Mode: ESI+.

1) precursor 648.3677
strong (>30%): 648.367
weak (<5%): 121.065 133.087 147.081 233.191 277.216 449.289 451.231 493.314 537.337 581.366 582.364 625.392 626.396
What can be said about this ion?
Unknown. Elutes at 9.0 min.

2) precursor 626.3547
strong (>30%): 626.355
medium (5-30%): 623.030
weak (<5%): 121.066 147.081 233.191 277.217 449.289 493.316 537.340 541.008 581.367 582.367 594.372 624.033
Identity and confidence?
Tentative composition C32H52NO11+. A better scan would help confirm this. Elutes at 9.0 min.

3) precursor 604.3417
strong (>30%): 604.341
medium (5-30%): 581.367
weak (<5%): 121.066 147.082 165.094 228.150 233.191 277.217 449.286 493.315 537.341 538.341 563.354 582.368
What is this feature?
Small ions: 121.066 C8H9O+. Elutes at 9.0 min.

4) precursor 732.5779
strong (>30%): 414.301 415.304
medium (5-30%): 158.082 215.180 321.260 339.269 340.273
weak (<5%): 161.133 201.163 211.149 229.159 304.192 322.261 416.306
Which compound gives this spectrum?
C44H78NO7+; most likely C44H77NO7 as [M+H]+. No structure assigned. Elutes at 9.1 min.
Assigned peaks: 158.082 C7H12NO3+; 215.180 C16H23+; 321.260 C24H33+; 339.269 C24H35O+; 414.301 C26H40NO3+
Possible structures for C44H77NO7 [M+H]+ (probability): CCCCCCC(O)CCCCCCCCCCC(=O)OC1CCC2(C)C(CCC3C2CC(O)C2(C)C(C(C)CCC(=O)NCC(=O)O)CCC32)C1 (in silico) 0.16; not listed 0.84

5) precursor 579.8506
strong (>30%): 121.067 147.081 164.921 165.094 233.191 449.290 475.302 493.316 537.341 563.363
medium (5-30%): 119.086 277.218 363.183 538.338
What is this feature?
Small ions: 119.086 C9H11+. Elutes at 9.1 min.

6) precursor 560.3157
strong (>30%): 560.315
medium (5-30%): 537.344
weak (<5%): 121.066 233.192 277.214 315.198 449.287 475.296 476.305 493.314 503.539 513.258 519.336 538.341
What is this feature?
Small ions: 121.066 C8H9O+. Elutes at 9.1 min.

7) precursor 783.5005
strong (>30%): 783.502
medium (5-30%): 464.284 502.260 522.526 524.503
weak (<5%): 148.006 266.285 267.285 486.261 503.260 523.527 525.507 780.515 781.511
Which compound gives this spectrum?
Tentative composition C44H72NaO10+. A better scan would help confirm this. Elutes at 9.2 min.

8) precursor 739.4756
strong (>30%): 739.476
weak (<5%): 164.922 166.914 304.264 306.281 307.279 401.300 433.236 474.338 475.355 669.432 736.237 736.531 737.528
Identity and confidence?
Unassigned. Elutes at 9.2 min.

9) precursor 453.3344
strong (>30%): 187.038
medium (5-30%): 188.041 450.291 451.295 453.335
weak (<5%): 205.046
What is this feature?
Tentative composition C28H46NaO3+. Elutes at 9.4 min.
Assigned peaks: 187.038 C9H8NaO3+; 453.335 C28H46NaO3+ (precursor)
Possible structures for C28H46O3 [M+Na]+ (probability): Cc1c(O)cc2c(c1C=O)OC(C)(CCCC(C)CCCC(C)CCCC(C)C)CC2 0.11; Cc1cc(O)c(C=O)c2c1OC(C)(CCCC(C)CCCC(C)CCCC(C)C)CC2 0.10; CC(=O)c1c(O)ccc2c1OC(C)(CCCC(C)CCCC(C)CCCC(C)C)CC2 0.06; CC(=O)c1cc2c(cc1O)OC(C)(CCCC(C)CCCC(C)CCCC(C)C)CC2 0.04; not listed 0.69

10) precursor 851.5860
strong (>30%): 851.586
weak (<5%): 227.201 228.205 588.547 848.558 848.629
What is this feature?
Composition C46H84NaO12+; not identified further. Another ion of the same compound would help confirm this. Elutes at 9.4 min.

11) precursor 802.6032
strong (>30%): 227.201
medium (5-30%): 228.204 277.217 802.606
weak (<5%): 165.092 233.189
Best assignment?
[M+NH4]+ of C44H80O11; probably CCCCCCCCCCCC(=O)OCCOCCOCCOCCOCCOCCOCCOCCOCCOc1ccc(CCCCCCCC)cc1 or a near isomer. Likely class: Benzene and substituted derivatives. Elutes at 9.4 min.
Assigned peaks: 227.201 C14H27O2+; 277.217 C18H29O2+; 802.606 C44H84NO11+ (precursor)
Possible structures for C44H80O11 [M+NH4]+ (probability): CCCCCCCCCCCC(=O)OCCOCCOCCOCCOCCOCCOCCOCCOCCOc1ccc(CCCCCCCC)cc1 0.75; not listed 0.25

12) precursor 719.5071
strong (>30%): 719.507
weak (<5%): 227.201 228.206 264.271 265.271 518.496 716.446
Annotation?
Composition C40H72NaO9+; not identified further. Another ion of the same compound would help confirm this. Elutes at 9.5 min.

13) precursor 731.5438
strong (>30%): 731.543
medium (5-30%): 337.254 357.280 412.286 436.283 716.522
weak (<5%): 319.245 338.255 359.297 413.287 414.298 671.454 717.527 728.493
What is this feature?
Unknown. Elutes at 9.6 min.

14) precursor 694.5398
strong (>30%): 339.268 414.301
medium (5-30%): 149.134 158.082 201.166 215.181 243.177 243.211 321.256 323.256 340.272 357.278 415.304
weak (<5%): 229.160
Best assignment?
[M+H-H2O]+ of C44H73NO6; a weak lead is CCCCCC=CCC=CCCCCCCCC(=O)OC1CCC2(C)C(CCC3C2CC(O)C2(C)C(C(C)CCC(=O)NCC(=O)O)CCC32)C1 or something close to it. Elutes at 9.6 min.
Assigned peaks: 149.134 C11H17+; 158.082 C7H12NO3+; 201.166 C15H21+; 215.181 C16H23+; 229.160 C16H21O+; 243.177 C17H23O+; 339.268 C24H35O+; 414.301 C26H40NO3+
Possible structures for C44H73NO6 [M+H-H2O]+ (probability): CCCCCC=CCC=CCCCCCCCC(=O)OC1CCC2(C)C(CCC3C2CC(O)C2(C)C(C(C)CCC(=O)NCC(=O)O)CCC32)C1 0.58; not listed 0.42

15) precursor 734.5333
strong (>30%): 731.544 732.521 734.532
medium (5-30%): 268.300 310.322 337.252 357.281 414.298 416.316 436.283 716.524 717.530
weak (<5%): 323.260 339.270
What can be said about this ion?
Tentative composition C44H73NNaO6+. A better scan would help confirm this. Elutes at 9.6 min.

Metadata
Organism or sample type: Homo sapiens
Acquired on: maXis
Preparation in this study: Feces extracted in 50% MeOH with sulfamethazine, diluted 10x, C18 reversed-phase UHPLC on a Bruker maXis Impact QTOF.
Treatment: with buffer
Method: C18 RP-UHPLC, Bruker maXis Impact
Clinical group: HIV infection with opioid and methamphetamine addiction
Material: feces
Extract: 50% methanol
Title: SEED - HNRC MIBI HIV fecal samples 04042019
Keywords: CMI, SEED, HIV, fecal, Human
MassIVE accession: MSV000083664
